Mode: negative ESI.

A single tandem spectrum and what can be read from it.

{"spectrumId": "S1", "precursorMz": 359.0771, "rtSec": 226, "peak_mz": [283.0612, 301.0717], "intensity": [27, 100], "ion": ["C16H11O5- loss of C2H4O3", "C16H13O6- loss of C2H2O2"]}
Result: C18H15O8-; most likely C18H16O8 as [M-H]-. No structure assigned. This scan alone may not settle the call. (p = 0.75).
Possible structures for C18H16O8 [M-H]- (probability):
0.16 COc1cc(C2CC(=O)c3c(cc(O)c(OC)c3O)O2)cc2c1OCO2
0.04 O=c1c(OCCCO)c(-c2ccc(O)c(O)c2)oc2cc(O)cc(O)c12
0.80 something else
